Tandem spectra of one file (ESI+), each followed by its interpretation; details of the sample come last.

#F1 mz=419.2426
81.0700 103 C6H9+
95.0855 125 C7H11+
107.0856 70 C8H11+
109.1013 82 C8H13+
123.1169 92 C9H15+
197.0811 999 C10H13O4+
198.0844 115
231.1012 89 C14H15O3+
237.1120 74 C13H17O4+
371.2578 77
Assignment: C24H35O6+; most likely C24H34O6 as [M+H]+. No structure assigned. Class: Prenol lipids. Confidence 0.83. Retention 321 s.
Possible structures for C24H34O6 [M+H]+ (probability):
  COC1=C(OC)C(=O)C(CC=C(C)CCC=C(C)CCCC(C)C(=O)O)=C(C)C1=O (in silico), p=0.11
  other, p=0.89

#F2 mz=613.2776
126.0222 470 C2H8NO3S+
208.0642 178 C7H14NO4S+
209.1326 183
227.1432 223 C16H19O+
319.2418 224
337.2517 500
462.2674 999
463.2704 371
480.2783 385
498.2883 147 C23H48NO6S2+
Assignment: [M+NH4]+ of C26H45NO10S2; a weak lead is 3-Sulfocholyltaurine, CC(CCC(=O)NCCS(=O)(=O)O)C1CCC2C3C(O)CC4CC(OS(=O)(=O)O)CCC4(C)C3CC(O)C12C or something close to it. Class: Steroids and steroid derivatives. Confidence 0.52. Retention 304 s.
Possible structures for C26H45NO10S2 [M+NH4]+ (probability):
  3-Sulfocholyltaurine, CC(CCC(=O)NCCS(=O)(=O)O)C1CCC2C3C(O)CC4CC(OS(=O)(=O)O)CCC4(C)C3CC(O)C12C, p=0.28
  CC(CCC(=O)NCCS(=O)(=O)O)C1CCC2C3C(OS(=O)(=O)O)CC4CC(O)CCC4(C)C3CC(O)C12C, p=0.14
  CC(CCC(=O)NCCS(=O)(=O)O)C1CCC2C3C(O)CC4CC(O)CCC4(C)C3CC(OS(=O)(=O)O)C12C (in silico), p=0.03
  other, p=0.55

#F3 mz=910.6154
86.0965 128 C5H12N+
104.1071 999 C5H14NO+
105.1117 56
146.9819 162 C2H5NaO4P+
184.0764 96 C12H10NO+
313.2729 72 C19H37O3+
459.2484 402
460.2517 98
518.3223 471
519.3259 135
Assignment: Ion formula probably C48H90NNaO11P+. This ion alone may not settle the call. Confidence 0.72. Retention 310 s.

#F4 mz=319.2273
71.0858 999 C5H11+
79.0544 333 C6H7+
81.0701 304 C6H9+
91.0542 362 C7H7+
93.0709 381 C7H9+
99.0805 689 C6H11O+
117.0714 330
119.0856 462 C9H11+
145.1012 305 C11H13+
151.1118 327 C10H15O+
Assignment: The ion is C20H31O3+. A better scan would help confirm this. Confidence 0.98. Retention 320 s.
Possible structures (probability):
  C=C1CCC2C(C)(C(=O)O)CCCC2(C)C1CCC(=CCO)CO as [M+H-H2O]+, p=0.06
  Steviol, C=C1CC23CCC4C(C)(C(=O)O)CCCC4(C)C2CCC1(O)C3 as [M+H]+, p=0.05
  7beta-Hydroxy-15-beyeren-19-oic acid, CC12C=CC3(C1)C(O)CC1C(C)(C(=O)O)CCCC1(C)C3CC2 as [M+H]+, p=0.03
  7alpha-Hydroxykaur-16-en-19-oic acid, C=C1CC23CC1CCC2C1(C)CCCC(C)(C(=O)O)C1CC3O as [M+H]+, p=0.03
  other, p=0.83

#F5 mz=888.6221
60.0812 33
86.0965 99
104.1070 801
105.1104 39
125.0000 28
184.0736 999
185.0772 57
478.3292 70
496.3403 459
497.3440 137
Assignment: By mass alone: 104.1070 C5H14NO+, 86.0965 C5H12N+. Retention 310 s.

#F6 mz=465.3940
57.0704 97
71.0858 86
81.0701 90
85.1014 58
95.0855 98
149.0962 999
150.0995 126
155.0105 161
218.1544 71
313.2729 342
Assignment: Ranked ion formulas (unconfirmed): C29H53O4+ (score 0.53, explains 64%). If right, neutral C29H52O4, [M+H]+. Assuming C29H53O4+: assigned ions: 313.2729 C19H37O3+, 149.0962 C10H13O+, 95.0855 C7H11+, 85.1014 C6H13+, 81.0701 C6H9+, 71.0858 C5H11+, 57.0704 C4H9+. Retention 324 s.

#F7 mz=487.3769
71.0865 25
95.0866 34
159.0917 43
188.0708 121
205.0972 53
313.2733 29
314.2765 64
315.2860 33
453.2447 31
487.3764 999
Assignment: By mass alone: 159.0917 C10H11N2+, 95.0866 C7H11+, 71.0865 C5H11+. Retention 324 s.

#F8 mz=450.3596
74.0062 229
81.0700 261 C6H9+
85.0285 148 C4H5O2+
95.0856 240 C7H11+
107.0857 144 C8H11+
109.1014 212 C8H13+
119.0858 227 C9H11+
120.0115 184
162.0220 999
397.3106 356 C27H41O2+ (2 H2O + NH3 lost)
Assignment: Ion formula probably C27H48NO4+. A better scan would help confirm this. Confidence 0.79. Retention 321 s.

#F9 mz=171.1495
55.0548 81 C4H7+
69.0706 32
72.0447 496 C3H6NO+ (C6H13N lost)
83.0856 151 C6H11+ (C3H8N2O lost)
86.0973 48 C5H12N+ (C4H7NO lost)
89.0710 812 C3H9N2O+ (C6H10 lost)
90.0750 30
100.1121 66 C6H14N+ (C3H5NO lost)
149.9429 70
171.1492 999 C9H19N2O+ precursor
Assignment: [M+H]+ of C9H18N2O; a weak lead is 3-Cyclohexyl-1,1-dimethylurea, CN(C)C(=O)NC1CCCCC1 or something close to it. Confidence 0.56. Retention 317 s.
Possible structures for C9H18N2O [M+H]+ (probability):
  3-Cyclohexyl-1,1-dimethylurea, CN(C)C(=O)NC1CCCCC1, p=0.33
  other, p=0.67

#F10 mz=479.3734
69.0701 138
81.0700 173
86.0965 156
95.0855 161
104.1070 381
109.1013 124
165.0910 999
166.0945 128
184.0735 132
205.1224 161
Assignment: By mass alone: 109.1013 C8H13+, 104.1070 C5H14NO+, 95.0855 C7H11+, 86.0965 C5H12N+, 81.0700 C6H9+, 69.0701 C5H9+. Retention 320 s.

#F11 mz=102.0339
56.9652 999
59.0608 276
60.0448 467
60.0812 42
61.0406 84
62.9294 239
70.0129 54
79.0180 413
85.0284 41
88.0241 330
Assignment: Unknown. Retention 307 s.

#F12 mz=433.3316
59.0496 356 C3H7O+
81.0701 240 C6H9+
95.0855 279 C7H11+
109.1025 272
119.0857 280 C9H11+
147.1171 245 C11H15+
379.2997 260 C27H39O+ (3 H2O lost)
397.3103 999 C27H41O2+ (2 H2O lost)
398.3138 322
415.3202 206 C27H43O3+ (H2O lost)
Assignment: [M+H-H2O]+ of C27H46O5; a weak lead is trihydroxycholestanoic acid, CC(CCCC(C)C1CCC2C3C(O)CC4CC(O)CCC4(C)C3CC(O)C12C)C(=O)O or something close to it. Confidence 0.51. Retention 316 s.
Possible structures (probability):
  3beta,4beta-dihydroxycholest-5-en-26-oate, CC(CCCC(C)C1CCC2C3CC=C4C(O)C(O)CCC4(C)C3CCC12C)C(=O)O as [M+H]+, p=0.05
  trihydroxycholestanoic acid, CC(CCCC(C)C1CCC2C3C(O)CC4CC(O)CCC4(C)C3CC(O)C12C)C(=O)O as [M+H-H2O]+, p=0.04
  CC(CCCC(C)C1CC(O)C2C3C(O)CC4CC(O)CCC4(C)C3CCC12C)C(=O)O as [M+H-H2O]+, p=0.03
  CC(CCCC(C)C1C(O)CC2C3C(O)CC4CC(O)CCC4(C)C3CCC21C)C(=O)O as [M+H-H2O]+, p=0.03
  other, p=0.85

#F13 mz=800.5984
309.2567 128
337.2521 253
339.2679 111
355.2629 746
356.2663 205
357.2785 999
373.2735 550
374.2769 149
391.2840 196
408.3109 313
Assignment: No annotation. Retention 301 s.

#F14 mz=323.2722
57.0703 999 C4H9+
69.0702 728 C5H9+
71.0858 879 C5H11+
81.0700 619 C6H9+
83.0856 730 C6H11+
95.0855 639 C7H11+
97.1012 647 C7H13+
135.1170 619 C10H15+
247.2417 731 C18H31+ (C6H4 lost)
265.2521 625
Assignment: The ion is C24H35+. A better scan would help confirm this. Confidence 0.90. Retention 326 s.

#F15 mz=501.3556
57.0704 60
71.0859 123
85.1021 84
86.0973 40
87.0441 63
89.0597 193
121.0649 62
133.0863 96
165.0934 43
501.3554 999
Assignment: By mass alone: 89.0597 C4H9O2+, 87.0441 C4H7O2+, 86.0973 C5H12N+, 85.1021 C6H13+, 71.0859 C5H11+, 57.0704 C4H9+. Retention 321 s.

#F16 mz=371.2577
97.0648 69 C6H9O+
135.1169 79 C10H15+
161.0960 94 C11H13O+
175.1118 77 C12H15O+
175.1481 64 C13H19+
217.1587 93 C15H21O+
235.1690 389 C15H23O2+
236.1725 71
353.2472 88 C24H33O2+ (H2O lost)
371.2579 999 C24H35O3+ precursor
Assignment: [M+H]+ of C24H34O3, probably 3-oxochola-4,6-dien-24-oate, CC(CCC(=O)O)C1CCC2C3C=CC4=CC(=O)CCC4(C)C3CCC12C. Confidence 0.86. Retention 314 s.
Possible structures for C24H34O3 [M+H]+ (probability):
  3-oxochola-4,6-dien-24-oate, CC(CCC(=O)O)C1CCC2C3C=CC4=CC(=O)CCC4(C)C3CCC12C, p=0.86
  C=CCC1CC2=CC(=O)CCC2(C)C2CCC3(C)C(CC(=O)O)CCC3C12, p=0.03
  other, p=0.11

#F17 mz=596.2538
126.0221 999 C2H8NO3S+
208.0640 327 C7H14NO4S+
209.1326 255 C16H17+
227.1428 287 C16H19O+
319.2415 349 C24H31+
337.2519 720 C24H33O+
338.2552 187
462.2674 994
463.2703 340
464.2818 437
Assignment: [M+H]+ of C26H45NO10S2; a weak lead is 3-Sulfocholyltaurine, CC(CCC(=O)NCCS(=O)(=O)O)C1CCC2C3C(O)CC4CC(OS(=O)(=O)O)CCC4(C)C3CC(O)C12C or something close to it. Class: Steroids and steroid derivatives. Confidence 0.52. Retention 322 s.
Possible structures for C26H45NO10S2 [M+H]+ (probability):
  3-Sulfocholyltaurine, CC(CCC(=O)NCCS(=O)(=O)O)C1CCC2C3C(O)CC4CC(OS(=O)(=O)O)CCC4(C)C3CC(O)C12C, p=0.17
  CC(CCC(=O)NCCS(=O)(=O)O)C1CCC2C3C(OS(=O)(=O)O)CC4CC(O)CCC4(C)C3CC(O)C12C, p=0.09
  CC(CCC(=O)NCCS(=O)(=O)O)C1CCC2C3C(OS(=O)(=O)O)C(O)C4CC(O)CCC4(C)C3CCC12C, p=0.05
  other, p=0.69

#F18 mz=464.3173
81.0700 197 C6H9+
95.0856 181 C7H11+
126.0237 303
149.0962 423 C10H13O+
197.0811 207
292.2992 999 C20H38N+
293.3027 219
310.3095 600 C20H40NO+
446.3028 274 C23H45NO5P+ (H2O lost)
464.3212 394
Assignment: Probably LPE O-18:2, C23H46NO6P, as [M+H]+. Confidence 0.83. Retention 319 s.

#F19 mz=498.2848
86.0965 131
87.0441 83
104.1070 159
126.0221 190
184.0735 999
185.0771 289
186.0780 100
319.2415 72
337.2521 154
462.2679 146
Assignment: By mass alone: 104.1070 C5H14NO+, 87.0441 C4H7O2+, 86.0965 C5H12N+. Retention 306 s.

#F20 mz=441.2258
69.0702 123 C5H9+
81.0700 150 C6H9+
95.0856 135 C7H11+
109.1013 130 C8H13+
123.1184 79
149.0962 401 C10H13O+
165.0911 999 C10H13O2+
205.1224 82 C13H17O2+
340.3272 81
441.2249 957 C24H34NaO6+ precursor
Assignment: Ion formula probably C24H34NaO6+. This ion alone may not settle the call. Confidence 0.78. Retention 322 s.

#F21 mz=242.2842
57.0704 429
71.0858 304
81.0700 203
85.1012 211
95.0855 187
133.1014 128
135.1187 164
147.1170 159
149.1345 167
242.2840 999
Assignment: The ion is C16H36N+. A better scan would help confirm this. Retention 303 s.

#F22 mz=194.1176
58.0656 154 C3H8N+
81.0701 111 C6H9+
95.0491 294 C6H7O+ (C5H9NO lost)
113.9639 103
135.0443 539 C8H7O2+ (C3H9N lost)
135.1169 118 C10H15+ (CHNO2 lost)
136.0494 53
149.0598 107 C9H9O2+ (C2H7N lost)
167.0702 374
194.1178 999 C11H16NO2+ precursor
Assignment: C11H16NO2+; most likely C11H15NO2 as [M+H]+. No structure assigned. Confidence 0.71. Retention 308 s.

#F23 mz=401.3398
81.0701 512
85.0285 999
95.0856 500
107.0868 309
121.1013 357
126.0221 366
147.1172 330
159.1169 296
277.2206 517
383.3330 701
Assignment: By mass alone: 159.1169 C12H15+, 147.1172 C11H15+, 121.1013 C9H13+, 95.0856 C7H11+, 85.0285 C4H5O2+, 81.0701 C6H9+. Retention 308 s.

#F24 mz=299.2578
69.0702 666 C5H9+
81.0700 594 C6H9+
83.0856 678 C6H11+
95.0855 648 C7H11+
97.1012 627 C7H13+
109.1013 446 C8H13+
135.1170 455 C10H15+
147.1169 410 C11H15+
161.1324 392 C12H17+
283.2413 999
Assignment: The ion is C18H35O3+. Confidence 1.00. Retention 322 s.

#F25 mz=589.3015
124.0758 23
180.1020 504 C10H14NO2+
181.1053 52
273.1592 28
299.1382 344 C17H19N2O3+
300.1414 78
301.1538 999 C17H21N2O3+
302.1570 181
303.1691 120 C17H23N2O3+
466.2333 44 C26H32N3O5+
Assignment: C33H41N4O6+; most likely C33H40N4O6 as [M+H]+. No structure assigned. Class: Tetrapyrroles and derivatives. Confidence 0.96. Retention 323 s.
Possible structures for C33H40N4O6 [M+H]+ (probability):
  C=CC1=C(C)C(Cc2[nH]c(Cc3[nH]c(CC4NC(=O)C(C)=C4C=C)c(C)c3CCC(=O)O)c(CCC(=O)O)c2C)NC1=O, p=0.30
  C=CC1=C(C)C(Cc2[nH]c(Cc3[nH]c(CC4NC(=O)C(C=C)=C4C)c(C)c3CCC(=O)O)c(CCC(=O)O)c2C)NC1=O (in silico), p=0.03
  other, p=0.67

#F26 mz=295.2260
67.0546 439 C5H7+
71.0858 754 C5H11+
81.0700 667 C6H9+
93.0699 607 C7H9+
95.0855 659 C7H11+
99.0805 534 C6H11O+
121.1013 454 C9H13+
135.1171 499 C10H15+
179.1432 999 C12H19O+
277.2156 827 C18H29O2+ (H2O lost)
Assignment: C18H31O3+; most likely C18H30O3 as [M+H]+. No structure assigned. Class: Fatty Acyls. Confidence 0.96. Retention 318 s.

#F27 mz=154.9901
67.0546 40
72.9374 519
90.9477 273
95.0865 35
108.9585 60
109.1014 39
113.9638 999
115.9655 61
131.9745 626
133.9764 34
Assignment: Reads as inorganic or metal-containing ion. Confidence 0.80. Retention 319 s.

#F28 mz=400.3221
72.0810 303 C4H10N+
81.0700 351 C6H9+
85.0285 461 C4H5O2+
95.0855 450 C7H11+
109.1012 346 C8H13+
118.0863 287 C5H12NO2+
135.1169 416 C10H15+
137.0460 999 C7H7NO2+•
149.0962 648 C10H13O+
149.1325 326 C11H17+
Assignment: Ion formula probably C26H42NO2+. Confidence 0.58. Retention 326 s.

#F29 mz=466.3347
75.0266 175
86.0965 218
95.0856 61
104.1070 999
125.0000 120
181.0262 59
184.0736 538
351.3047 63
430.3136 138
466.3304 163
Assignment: Mass differences fit 2 H2O to 430.3136. By mass alone: 104.1070 C5H14NO+, 95.0856 C7H11+, 86.0965 C5H12N+. Retention 307 s.

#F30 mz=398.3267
60.0812 131 C3H10N+
81.0700 22
85.0284 999 C4H5O2+
86.0317 42
95.0854 21
144.1019 29
339.2523 28
398.3264 372 C23H44NO4+ precursor
Assignment: Ion formula probably C23H44NO4+. Confidence 0.80. Retention 306 s.

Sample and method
Sample origin: Mus musculus
Instrument: Q-Exactive
Preparation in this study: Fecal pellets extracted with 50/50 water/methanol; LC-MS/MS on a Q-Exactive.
Genotype: LDLR knockout
Dose: 4 weeks
Material: feces
Medium: high-fat diet
Latitude and longitude as deposited: 32.84 N, 117.26 W
Cage: 12
Extract: 50/50 water/methanol
Setting: On counter
Treatment: room air control
Time: collection 7
Study: Mouse Fecal Metabolites
Tags: Mouse, Fecal, Feces
